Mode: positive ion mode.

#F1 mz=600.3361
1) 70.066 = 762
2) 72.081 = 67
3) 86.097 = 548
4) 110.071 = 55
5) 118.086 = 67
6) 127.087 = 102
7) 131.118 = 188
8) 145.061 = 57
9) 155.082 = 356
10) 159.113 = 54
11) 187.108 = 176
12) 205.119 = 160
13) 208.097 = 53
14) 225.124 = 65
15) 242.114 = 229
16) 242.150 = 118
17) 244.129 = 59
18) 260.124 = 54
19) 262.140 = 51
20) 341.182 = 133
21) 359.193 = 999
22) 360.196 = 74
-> Ion C26H46N7O9+, likely [M+H]+ of C26H45N7O9; structure open. Confidence 0.78. Retention 133 s.
Peak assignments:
- 359.193 C15H27N4O6+
- 260.124 C10H18N3O5+
- 244.129 C10H18N3O4+
- 242.150 C11H20N3O3+
- 242.114 C10H16N3O4+
- 225.124 C11H17N2O3+
- 208.097 C11H14NO3+
- 205.119 C8H17N2O4+
- 187.108 C8H15N2O3+
- 159.113 C7H15N2O2+
- 155.082 C7H11N2O2+
- 145.061 C5H9N2O3+
- 131.118 C6H15N2O+
- 127.087 C6H11N2O+
- 118.086 C5H12NO2+
- 110.071 C5H8N3+
- 86.097 C5H12N+
- 72.081 C4H10N+
- 70.066 C4H8N+

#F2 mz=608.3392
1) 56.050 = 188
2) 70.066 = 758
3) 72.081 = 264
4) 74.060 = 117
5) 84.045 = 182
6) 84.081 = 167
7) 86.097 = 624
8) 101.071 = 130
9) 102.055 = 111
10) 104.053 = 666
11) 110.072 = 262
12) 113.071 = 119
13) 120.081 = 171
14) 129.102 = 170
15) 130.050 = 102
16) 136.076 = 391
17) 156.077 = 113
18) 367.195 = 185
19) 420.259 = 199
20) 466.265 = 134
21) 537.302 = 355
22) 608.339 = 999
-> Ion formula probably C26H47N7NaO8+. Confidence 0.71. Retention 133 s.
Peak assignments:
- 608.339 C26H47N7NaO8+ precursor
- 156.077 C6H10N3O2+
- 136.076 C8H10NO+
- 130.050 C5H8NO3+
- 120.081 C8H10N+
- 113.071 C5H9N2O+
- 110.072 C5H8N3+
- 102.055 C4H8NO2+
- 101.071 C4H9N2O+
- 86.097 C5H12N+
- 84.081 C5H10N+
- 84.045 C4H6NO+
- 74.060 C3H8NO+
- 72.081 C4H10N+
- 70.066 C4H8N+
- 56.050 C3H6N+

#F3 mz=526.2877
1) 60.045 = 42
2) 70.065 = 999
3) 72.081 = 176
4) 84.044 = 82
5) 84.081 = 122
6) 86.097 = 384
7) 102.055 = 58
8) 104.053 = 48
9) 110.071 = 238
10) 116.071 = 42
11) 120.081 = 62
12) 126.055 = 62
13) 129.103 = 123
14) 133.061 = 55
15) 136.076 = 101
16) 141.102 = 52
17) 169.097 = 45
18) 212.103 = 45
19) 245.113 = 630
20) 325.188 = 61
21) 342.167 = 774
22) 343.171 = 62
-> Tentatively CCC(C)C(N)C(=O)NC(C)C(=O)N1CCCC1C(=O)N1CCCC1C(=O)NC(CCC(=O)O)C(=O)O or a related isomer (C24H39N5O8, [M+H]+). Class: Polypeptides. Confidence 0.51. Retention 126 s.
Peak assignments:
- 342.167 C15H24N3O6+
- 325.188 C15H25N4O4+
- 245.113 C10H17N2O5+
- 212.103 C9H14N3O3+
- 169.097 C8H13N2O2+
- 141.102 C7H13N2O+
- 136.076 C8H10NO+
- 133.061 C4H9N2O3+
- 126.055 C6H8NO2+
- 120.081 C8H10N+
- 116.071 C5H10NO2+
- 110.071 C5H8N3+
- 102.055 C4H8NO2+
- 86.097 C5H12N+
- 84.081 C5H10N+
- 84.044 C4H6NO+
- 72.081 C4H10N+
- 70.065 C4H8N+
- 60.045 C2H6NO+
Possible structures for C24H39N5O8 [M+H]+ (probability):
- CCC(C)C(N)C(=O)NC(C)C(=O)N1CCCC1C(=O)N1CCCC1C(=O)NC(CCC(=O)O)C(=O)O (21%)
- CC(C)CC(N)C(=O)NC(C)C(=O)N1CCCC1C(=O)N1CCCC1C(=O)NC(CCC(=O)O)C(=O)O (in silico) (3%)
- something else (76%)

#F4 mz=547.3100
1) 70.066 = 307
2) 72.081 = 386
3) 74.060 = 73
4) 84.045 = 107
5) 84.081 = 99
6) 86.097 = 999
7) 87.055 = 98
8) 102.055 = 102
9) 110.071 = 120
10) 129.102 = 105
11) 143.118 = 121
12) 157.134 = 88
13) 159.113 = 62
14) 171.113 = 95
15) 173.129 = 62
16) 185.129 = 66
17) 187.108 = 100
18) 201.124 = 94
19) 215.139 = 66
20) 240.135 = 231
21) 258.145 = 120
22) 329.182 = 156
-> Ion formula probably C28H43N4O7+. This spectrum alone may not be enough to confirm it. Confidence 0.71. Retention 132 s.
Peak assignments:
- 329.182 C14H25N4O5+
- 258.145 C11H20N3O4+
- 240.135 C11H18N3O3+
- 215.139 C10H19N2O3+
- 201.124 C9H17N2O3+
- 187.108 C8H15N2O3+
- 185.129 C9H17N2O2+
- 173.129 C8H17N2O2+
- 171.113 C8H15N2O2+
- 159.113 C7H15N2O2+
- 157.134 C8H17N2O+
- 143.118 C7H15N2O+
- 110.071 C5H8N3+
- 102.055 C4H8NO2+
- 87.055 C3H7N2O+
- 86.097 C5H12N+
- 84.081 C5H10N+
- 84.045 C4H6NO+
- 74.060 C3H8NO+
- 72.081 C4H10N+
- 70.066 C4H8N+

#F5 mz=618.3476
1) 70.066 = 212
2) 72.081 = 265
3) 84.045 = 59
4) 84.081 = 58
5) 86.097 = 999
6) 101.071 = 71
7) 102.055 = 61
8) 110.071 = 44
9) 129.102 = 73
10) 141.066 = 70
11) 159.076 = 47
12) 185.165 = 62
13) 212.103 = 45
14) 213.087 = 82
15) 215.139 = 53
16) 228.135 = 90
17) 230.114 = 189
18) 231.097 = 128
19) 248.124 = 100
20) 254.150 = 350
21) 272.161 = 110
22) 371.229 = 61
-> Ion formula probably C26H48N7O10+. Confidence 0.75. Retention 134 s.
Peak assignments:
- 254.150 C12H20N3O3+
- 248.124 C9H18N3O5+
- 231.097 C9H15N2O5+
- 230.114 C9H16N3O4+
- 228.135 C10H18N3O3+
- 215.139 C10H19N2O3+
- 213.087 C9H13N2O4+
- 212.103 C9H14N3O3+
- 185.165 C10H21N2O+
- 159.076 C6H11N2O3+
- 141.066 C6H9N2O2+
- 110.071 C5H8N3+
- 102.055 C4H8NO2+
- 101.071 C4H9N2O+
- 86.097 C5H12N+
- 84.081 C5H10N+
- 84.045 C4H6NO+
- 72.081 C4H10N+
- 70.066 C4H8N+
Possible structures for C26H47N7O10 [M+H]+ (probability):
- CC(C)CC(NC(=O)C(NC(=O)CN)C(C)O)C(=O)NC(C(=O)NC(CCC(N)=O)C(=O)NC(C(=O)O)C(C)O)C(C)C (in silico) (12%)
- something else (88%)

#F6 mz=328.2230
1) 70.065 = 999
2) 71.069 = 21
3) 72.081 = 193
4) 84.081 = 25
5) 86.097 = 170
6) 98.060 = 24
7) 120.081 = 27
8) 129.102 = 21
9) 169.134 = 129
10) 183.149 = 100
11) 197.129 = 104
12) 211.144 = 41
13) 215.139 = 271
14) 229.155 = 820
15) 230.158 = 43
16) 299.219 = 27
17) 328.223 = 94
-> Tentatively Diprotin B, CC(C)CC(NC(=O)C1CCCN1C(=O)C(N)C(C)C)C(=O)O or a related isomer (C16H29N3O4, [M+H]+). Confidence 0.52. Retention 129 s.
Peak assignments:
- 328.223 C16H30N3O4+ precursor
- 229.155 C11H21N2O3+
- 215.139 C10H19N2O3+
- 211.144 C11H19N2O2+
- 197.129 C10H17N2O2+
- 183.149 C10H19N2O+
- 169.134 C9H17N2O+
- 86.097 C5H12N+
- 72.081 C4H10N+
- 70.065 C4H8N+
Possible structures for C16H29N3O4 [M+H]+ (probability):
- Diprotin B, CC(C)CC(NC(=O)C1CCCN1C(=O)C(N)C(C)C)C(=O)O (30%)
- CCC(C)C(NC(=O)C1CCCN1C(=O)C(N)C(C)C)C(=O)O (11%)
- something else (59%)

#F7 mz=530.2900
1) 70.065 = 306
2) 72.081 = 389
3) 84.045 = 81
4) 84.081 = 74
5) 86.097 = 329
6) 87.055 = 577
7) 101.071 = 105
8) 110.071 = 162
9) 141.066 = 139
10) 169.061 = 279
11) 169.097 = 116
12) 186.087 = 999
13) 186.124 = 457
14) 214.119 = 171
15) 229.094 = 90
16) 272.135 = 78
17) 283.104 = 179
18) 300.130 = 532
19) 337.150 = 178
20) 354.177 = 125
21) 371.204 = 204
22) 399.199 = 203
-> Low-mass fragments fit 169.061 C7H9N2O3+, 141.066 C6H9N2O2+, 110.071 C5H8N3+, 101.071 C4H9N2O+, 87.055 C3H7N2O+, 86.097 C5H12N+, 84.081 C5H10N+, 84.045 C4H6NO+, 72.081 C4H10N+, 70.065 C4H8N+. Often a marker: 110.071 (histidine immonium), 86.097 (leucine or isoleucine immonium), 70.065 (proline immonium); isomers are possible. No formula scored well. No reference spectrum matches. Retention 128 s.

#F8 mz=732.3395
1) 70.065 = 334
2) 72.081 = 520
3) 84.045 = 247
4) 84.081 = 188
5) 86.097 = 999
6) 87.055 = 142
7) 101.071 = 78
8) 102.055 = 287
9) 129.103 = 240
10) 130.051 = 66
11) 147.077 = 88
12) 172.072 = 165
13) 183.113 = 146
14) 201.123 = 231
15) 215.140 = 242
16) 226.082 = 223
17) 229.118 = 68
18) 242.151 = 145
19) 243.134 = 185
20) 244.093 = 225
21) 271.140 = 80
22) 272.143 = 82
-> Ion formula probably C30H50N7O14+. Confidence 0.67. Retention 126 s.
Peak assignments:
- 272.143 C20H18N+
- 243.134 C11H19N2O4+
- 242.151 C11H20N3O3+
- 229.118 C10H17N2O4+
- 226.082 C9H12N3O4+
- 215.140 C10H19N2O3+
- 201.123 C9H17N2O3+
- 183.113 C9H15N2O2+
- 172.072 C6H10N3O3+
- 147.077 C5H11N2O3+
- 130.051 C5H8NO3+
- 102.055 C4H8NO2+
- 101.071 C4H9N2O+
- 87.055 C3H7N2O+
- 86.097 C5H12N+
- 84.081 C5H10N+
- 84.045 C4H6NO+
- 72.081 C4H10N+
- 70.065 C4H8N+

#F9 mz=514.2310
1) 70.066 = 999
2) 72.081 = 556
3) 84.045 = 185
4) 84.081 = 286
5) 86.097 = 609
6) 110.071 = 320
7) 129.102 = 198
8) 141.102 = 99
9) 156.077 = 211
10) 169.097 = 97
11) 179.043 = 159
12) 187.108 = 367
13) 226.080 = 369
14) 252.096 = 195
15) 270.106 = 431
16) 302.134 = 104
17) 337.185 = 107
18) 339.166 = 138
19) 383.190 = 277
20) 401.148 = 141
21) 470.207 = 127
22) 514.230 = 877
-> Low-mass fragments fit 156.077 C6H10N3O2+, 141.102 C7H13N2O+, 110.071 C5H8N3+, 86.097 C5H12N+, 84.081 C5H10N+, 84.045 C4H6NO+, 72.081 C4H10N+, 70.066 C4H8N+. Often a marker: 110.071 (histidine immonium), 86.097 (leucine or isoleucine immonium), 84.081 (lysine or pipecolate immonium); isomers are possible. No formula scored well. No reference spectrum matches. Retention 130 s.

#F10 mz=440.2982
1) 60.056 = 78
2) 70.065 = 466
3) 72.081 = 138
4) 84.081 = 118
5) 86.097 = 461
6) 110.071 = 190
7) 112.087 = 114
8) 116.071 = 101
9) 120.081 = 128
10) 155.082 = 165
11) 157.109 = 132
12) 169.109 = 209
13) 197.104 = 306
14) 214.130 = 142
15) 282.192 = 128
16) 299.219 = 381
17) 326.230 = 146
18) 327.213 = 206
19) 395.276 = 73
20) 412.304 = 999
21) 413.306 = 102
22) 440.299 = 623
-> Ion formula probably C20H38N7O4+. Another ion of the same compound would help confirm this. Confidence 0.61. Retention 127 s.
Peak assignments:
- 440.299 C20H38N7O4+ precursor
- 412.304 C19H38N7O3+
- 395.276 C19H35N6O3+
- 327.213 C14H27N6O3+
- 326.230 C14H28N7O2+
- 299.219 C13H27N6O2+
- 282.192 C13H24N5O2+
- 214.130 C8H16N5O2+
- 197.104 C8H13N4O2+
- 169.109 C7H13N4O+
- 157.109 C6H13N4O+
- 155.082 C7H11N2O2+
- 120.081 C8H10N+
- 116.071 C5H10NO2+
- 112.087 C5H10N3+
- 110.071 C5H8N3+
- 86.097 C5H12N+
- 84.081 C5H10N+
- 72.081 C4H10N+
- 70.065 C4H8N+

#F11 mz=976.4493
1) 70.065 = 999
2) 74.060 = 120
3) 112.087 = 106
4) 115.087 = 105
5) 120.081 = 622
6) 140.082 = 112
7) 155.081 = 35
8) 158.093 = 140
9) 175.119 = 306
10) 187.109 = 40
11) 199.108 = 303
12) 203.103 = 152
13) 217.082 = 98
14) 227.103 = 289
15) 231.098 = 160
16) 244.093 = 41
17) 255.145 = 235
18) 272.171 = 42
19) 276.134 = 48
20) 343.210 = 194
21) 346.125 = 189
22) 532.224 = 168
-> Tentatively CC(N)C(=O)NCC(=O)NC(Cc1ccccc1)C(=O)NC(C)C(=O)NCC(=O)NC(CC(=O)O)C(=O)NC(CC(=O)O)C(=O)NC(C)C(=O)N1CCCC1C(=O)NC(CCCN=C(N)N)C(=O)O or a related isomer (C41H61N13O15, [M+H]+). This scan alone may not settle the call. Confidence 0.50. Retention 128 s.
Peak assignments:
- 276.134 C14H18N3O3+
- 272.171 C11H22N5O3+
- 244.093 C9H14N3O5+
- 231.098 C9H15N2O5+
- 217.082 C8H13N2O5+
- 203.103 C8H15N2O4+
- 199.108 C9H15N2O3+
- 187.109 C8H15N2O3+
- 175.119 C6H15N4O2+
- 158.093 C6H12N3O2+
- 140.082 C6H10N3O+
- 120.081 C8H10N+
- 115.087 C5H11N2O+
- 112.087 C5H10N3+
- 74.060 C3H8NO+
- 70.065 C4H8N+
Possible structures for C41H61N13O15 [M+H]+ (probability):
- CC(N)C(=O)NCC(=O)NC(Cc1ccccc1)C(=O)NC(C)C(=O)NCC(=O)NC(CC(=O)O)C(=O)NC(CC(=O)O)C(=O)NC(C)C(=O)N1CCCC1C(=O)NC(CCCN=C(N)N)C(=O)O (21%)
- something else (79%)

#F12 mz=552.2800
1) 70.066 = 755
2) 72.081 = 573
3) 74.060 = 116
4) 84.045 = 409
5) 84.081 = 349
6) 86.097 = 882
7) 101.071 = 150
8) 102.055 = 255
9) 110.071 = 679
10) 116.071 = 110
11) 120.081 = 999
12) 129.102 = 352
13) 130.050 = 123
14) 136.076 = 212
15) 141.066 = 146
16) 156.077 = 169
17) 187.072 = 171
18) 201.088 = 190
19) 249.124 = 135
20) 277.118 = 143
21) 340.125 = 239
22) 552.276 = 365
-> Ion formula probably C24H38N7O8+. Another ion of the same compound would help confirm this. Confidence 0.60. Retention 130 s.
Peak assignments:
- 552.276 C24H38N7O8+ precursor
- 340.125 C13H18N5O6+
- 277.118 C14H17N2O4+
- 249.124 C13H17N2O3+
- 187.072 C7H11N2O4+
- 156.077 C6H10N3O2+
- 141.066 C6H9N2O2+
- 136.076 C8H10NO+
- 130.050 C5H8NO3+
- 120.081 C8H10N+
- 116.071 C5H10NO2+
- 110.071 C5H8N3+
- 102.055 C4H8NO2+
- 101.071 C4H9N2O+
- 86.097 C5H12N+
- 84.081 C5H10N+
- 84.045 C4H6NO+
- 74.060 C3H8NO+
- 72.081 C4H10N+
- 70.066 C4H8N+

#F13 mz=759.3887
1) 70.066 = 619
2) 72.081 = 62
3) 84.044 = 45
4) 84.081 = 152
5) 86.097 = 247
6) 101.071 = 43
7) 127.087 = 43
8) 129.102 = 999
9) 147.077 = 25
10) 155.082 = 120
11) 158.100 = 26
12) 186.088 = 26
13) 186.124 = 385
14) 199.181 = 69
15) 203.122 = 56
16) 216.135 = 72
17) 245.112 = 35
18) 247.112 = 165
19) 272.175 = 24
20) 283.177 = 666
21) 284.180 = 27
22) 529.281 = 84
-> Low-mass fragments fit 155.082 C7H11N2O2+, 86.097 C5H12N+, 84.081 C5H10N+, 72.081 C4H10N+, 70.066 C4H8N+. Often a marker: 86.097 (leucine or isoleucine immonium), 84.081 (lysine or pipecolate immonium), 70.066 (proline immonium); isomers are possible. No formula scored well. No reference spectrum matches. Retention 133 s.

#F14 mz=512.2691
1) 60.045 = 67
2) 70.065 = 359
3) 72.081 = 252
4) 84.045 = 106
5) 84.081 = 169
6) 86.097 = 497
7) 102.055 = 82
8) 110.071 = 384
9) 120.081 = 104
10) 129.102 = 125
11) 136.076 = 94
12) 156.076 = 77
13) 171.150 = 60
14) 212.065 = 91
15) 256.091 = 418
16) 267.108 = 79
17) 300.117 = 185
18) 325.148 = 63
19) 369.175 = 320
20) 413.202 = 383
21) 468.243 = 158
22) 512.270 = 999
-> Ion formula probably C21H39N5NaO8+. Confidence 0.69. Retention 132 s.
Peak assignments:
- 512.270 C21H39N5NaO8+ precursor
- 468.243 C19H35N5NaO7+
- 369.175 C14H26N4NaO6+
- 325.148 C12H22N4NaO5+
- 300.117 C10H19N3NaO6+
- 256.091 C8H15N3NaO5+
- 212.065 C6H11N3NaO4+
- 171.150 C9H19N2O+
- 156.076 C6H10N3O2+
- 136.076 C8H10NO+
- 120.081 C8H10N+
- 110.071 C5H8N3+
- 102.055 C4H8NO2+
- 86.097 C5H12N+
- 84.081 C5H10N+
- 84.045 C4H6NO+
- 72.081 C4H10N+
- 70.065 C4H8N+
- 60.045 C2H6NO+

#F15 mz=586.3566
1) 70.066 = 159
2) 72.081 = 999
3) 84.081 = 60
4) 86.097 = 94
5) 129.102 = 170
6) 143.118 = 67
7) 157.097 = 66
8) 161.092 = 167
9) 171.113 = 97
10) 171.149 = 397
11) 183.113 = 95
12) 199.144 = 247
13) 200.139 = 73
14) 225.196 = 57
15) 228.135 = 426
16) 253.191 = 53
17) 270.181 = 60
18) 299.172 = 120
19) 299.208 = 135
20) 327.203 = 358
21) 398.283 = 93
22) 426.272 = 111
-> Ion C26H48N7O8+, likely [M+H]+ of C26H47N7O8; structure open. Confidence 0.71. Retention 132 s.
Peak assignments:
- 426.272 C20H36N5O5+
- 299.208 C14H27N4O3+
- 270.181 C13H24N3O3+
- 253.191 C14H25N2O2+
- 228.135 C10H18N3O3+
- 225.196 C13H25N2O+
- 200.139 C9H18N3O2+
- 199.144 C10H19N2O2+
- 183.113 C9H15N2O2+
- 171.149 C9H19N2O+
- 171.113 C8H15N2O2+
- 161.092 C6H13N2O3+
- 157.097 C7H13N2O2+
- 143.118 C7H15N2O+
- 86.097 C5H12N+
- 84.081 C5H10N+
- 72.081 C4H10N+
- 70.066 C4H8N+

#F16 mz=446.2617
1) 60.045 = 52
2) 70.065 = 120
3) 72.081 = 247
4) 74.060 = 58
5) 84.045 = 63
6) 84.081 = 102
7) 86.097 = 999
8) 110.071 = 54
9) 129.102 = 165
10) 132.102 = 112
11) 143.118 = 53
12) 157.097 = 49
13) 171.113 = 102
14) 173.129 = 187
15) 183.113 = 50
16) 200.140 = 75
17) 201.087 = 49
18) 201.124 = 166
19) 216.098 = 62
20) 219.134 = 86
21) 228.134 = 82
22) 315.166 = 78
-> Ion C19H36N5O7+, likely [M+H]+ of C19H35N5O7; structure open. This scan alone may not settle the call. Confidence 0.92. Retention 134 s.
Peak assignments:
- 315.166 C13H23N4O5+
- 228.134 C10H18N3O3+
- 219.134 C9H19N2O4+
- 216.098 C8H14N3O4+
- 201.124 C9H17N2O3+
- 201.087 C8H13N2O4+
- 200.140 C9H18N3O2+
- 183.113 C9H15N2O2+
- 173.129 C8H17N2O2+
- 171.113 C8H15N2O2+
- 157.097 C7H13N2O2+
- 143.118 C7H15N2O+
- 132.102 C6H14NO2+
- 110.071 C5H8N3+
- 86.097 C5H12N+
- 84.081 C5H10N+
- 84.045 C4H6NO+
- 74.060 C3H8NO+
- 72.081 C4H10N+
- 70.065 C4H8N+
- 60.045 C2H6NO+

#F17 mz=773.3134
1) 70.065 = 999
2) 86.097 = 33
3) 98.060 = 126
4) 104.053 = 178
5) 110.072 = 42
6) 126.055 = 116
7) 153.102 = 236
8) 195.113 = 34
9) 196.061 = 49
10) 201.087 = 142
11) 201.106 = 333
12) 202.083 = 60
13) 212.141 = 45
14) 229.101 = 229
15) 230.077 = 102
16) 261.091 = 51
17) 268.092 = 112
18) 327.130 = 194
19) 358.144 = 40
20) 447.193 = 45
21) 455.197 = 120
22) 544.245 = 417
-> Low-mass fragments fit 98.060 C5H8NO+, 70.065 C4H8N+. Often a marker: 70.065 (proline immonium); isomers are possible. No formula scored well. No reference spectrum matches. Retention 125 s.

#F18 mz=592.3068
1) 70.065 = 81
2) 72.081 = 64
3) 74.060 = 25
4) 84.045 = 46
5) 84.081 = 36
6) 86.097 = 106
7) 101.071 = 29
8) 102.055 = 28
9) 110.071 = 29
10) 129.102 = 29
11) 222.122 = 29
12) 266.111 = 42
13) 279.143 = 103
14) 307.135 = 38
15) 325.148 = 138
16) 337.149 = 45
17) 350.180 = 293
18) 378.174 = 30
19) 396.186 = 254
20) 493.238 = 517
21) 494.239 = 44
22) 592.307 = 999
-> Ion formula probably C25H43N7NaO8+. Confidence 0.59. Retention 128 s.
Peak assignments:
- 592.307 C25H43N7NaO8+ precursor
- 493.238 C20H34N6NaO7+
- 337.149 C13H22N4NaO5+
- 222.122 C9H17N3NaO2+
- 110.071 C5H8N3+
- 102.055 C4H8NO2+
- 101.071 C4H9N2O+
- 86.097 C5H12N+
- 84.081 C5H10N+
- 84.045 C4H6NO+
- 74.060 C3H8NO+
- 72.081 C4H10N+
- 70.065 C4H8N+

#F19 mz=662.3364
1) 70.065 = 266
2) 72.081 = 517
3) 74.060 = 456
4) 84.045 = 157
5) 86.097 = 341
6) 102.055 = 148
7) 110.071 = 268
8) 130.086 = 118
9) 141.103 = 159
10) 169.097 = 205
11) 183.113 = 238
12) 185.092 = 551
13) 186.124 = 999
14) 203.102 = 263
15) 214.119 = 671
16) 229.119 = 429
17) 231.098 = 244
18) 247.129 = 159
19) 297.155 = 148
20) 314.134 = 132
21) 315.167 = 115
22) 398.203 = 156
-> Ion C27H48N7O12+, likely [M+H]+ of C27H47N7O12; structure open. Confidence 0.90. Retention 130 s.
Peak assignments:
- 315.167 C13H23N4O5+
- 314.134 C13H20N3O6+
- 229.119 C10H17N2O4+
- 214.119 C9H16N3O3+
- 203.102 C8H15N2O4+
- 186.124 C8H16N3O2+
- 185.092 C8H13N2O3+
- 183.113 C9H15N2O2+
- 169.097 C8H13N2O2+
- 141.103 C7H13N2O+
- 130.086 C6H12NO2+
- 110.071 C5H8N3+
- 102.055 C4H8NO2+
- 86.097 C5H12N+
- 84.045 C4H6NO+
- 74.060 C3H8NO+
- 72.081 C4H10N+
- 70.065 C4H8N+
Possible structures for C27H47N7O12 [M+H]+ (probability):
- CC(C)C(NC(=O)C(CCC(=O)O)NC(=O)C(NC(=O)C(NC(=O)C(NC(=O)C(N)CC(N)=O)C(C)C)C(C)O)C(C)O)C(=O)O (in silico) (20%)
- something else (80%)

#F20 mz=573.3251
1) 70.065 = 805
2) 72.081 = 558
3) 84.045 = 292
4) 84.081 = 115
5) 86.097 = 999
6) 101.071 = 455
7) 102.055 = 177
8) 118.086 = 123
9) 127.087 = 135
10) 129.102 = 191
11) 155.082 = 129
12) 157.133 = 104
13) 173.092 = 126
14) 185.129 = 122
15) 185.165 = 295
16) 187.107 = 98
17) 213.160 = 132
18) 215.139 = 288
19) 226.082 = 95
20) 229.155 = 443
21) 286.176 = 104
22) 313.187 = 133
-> Ion C25H45N6O9+, likely [M+H]+ of C25H44N6O9; structure open. This scan alone may not settle the call. Confidence 0.73. Retention 134 s.
Peak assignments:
- 286.176 C13H24N3O4+
- 229.155 C11H21N2O3+
- 226.082 C9H12N3O4+
- 215.139 C10H19N2O3+
- 213.160 C11H21N2O2+
- 187.107 C8H15N2O3+
- 185.165 C10H21N2O+
- 185.129 C9H17N2O2+
- 173.092 C7H13N2O3+
- 157.133 C8H17N2O+
- 155.082 C7H11N2O2+
- 127.087 C6H11N2O+
- 118.086 C5H12NO2+
- 102.055 C4H8NO2+
- 101.071 C4H9N2O+
- 86.097 C5H12N+
- 84.081 C5H10N+
- 84.045 C4H6NO+
- 72.081 C4H10N+
- 70.065 C4H8N+

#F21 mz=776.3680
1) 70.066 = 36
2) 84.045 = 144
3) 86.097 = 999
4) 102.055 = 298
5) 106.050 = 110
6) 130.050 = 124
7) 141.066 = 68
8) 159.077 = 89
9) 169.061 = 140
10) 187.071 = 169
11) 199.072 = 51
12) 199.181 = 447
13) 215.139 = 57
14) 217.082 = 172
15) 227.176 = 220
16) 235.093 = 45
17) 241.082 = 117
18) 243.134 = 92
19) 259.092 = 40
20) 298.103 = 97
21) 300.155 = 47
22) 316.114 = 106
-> Low-mass fragments fit 169.061 C7H9N2O3+, 159.077 C6H11N2O3+, 141.066 C6H9N2O2+, 130.050 C5H8NO3+, 106.050 C3H8NO3+, 102.055 C4H8NO2+, 86.097 C5H12N+, 84.045 C4H6NO+. Often a marker: 86.097 (leucine or isoleucine immonium); isomers are possible. No formula scored well. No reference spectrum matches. Retention 125 s.

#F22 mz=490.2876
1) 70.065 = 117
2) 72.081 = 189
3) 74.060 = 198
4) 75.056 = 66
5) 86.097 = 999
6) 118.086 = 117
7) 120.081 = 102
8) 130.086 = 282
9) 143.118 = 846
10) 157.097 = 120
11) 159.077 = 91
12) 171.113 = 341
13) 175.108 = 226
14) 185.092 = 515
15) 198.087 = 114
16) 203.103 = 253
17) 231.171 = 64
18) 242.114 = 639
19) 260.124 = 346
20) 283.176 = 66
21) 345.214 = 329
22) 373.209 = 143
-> Ion C21H40N5O8+, likely [M+H]+ of C21H39N5O8; structure open. Confidence 0.89. Retention 132 s.
Peak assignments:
- 373.209 C16H29N4O6+
- 345.214 C15H29N4O5+
- 260.124 C10H18N3O5+
- 242.114 C10H16N3O4+
- 231.171 C11H23N2O3+
- 203.103 C8H15N2O4+
- 198.087 C8H12N3O3+
- 185.092 C8H13N2O3+
- 175.108 C7H15N2O3+
- 171.113 C8H15N2O2+
- 159.077 C6H11N2O3+
- 157.097 C7H13N2O2+
- 143.118 C7H15N2O+
- 130.086 C6H12NO2+
- 120.081 C8H10N+
- 118.086 C5H12NO2+
- 86.097 C5H12N+
- 75.056 C2H7N2O+
- 74.060 C3H8NO+
- 72.081 C4H10N+
- 70.065 C4H8N+

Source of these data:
Source: Mus musculus
Acquired on: Q Exactive
Sample metadata: extract: methanol-water (1:1); method: reverse phase C18, positive ESI, Q Exactive; material: colon
Title: ABX 3D Mouse Plates 1-16
MassIVE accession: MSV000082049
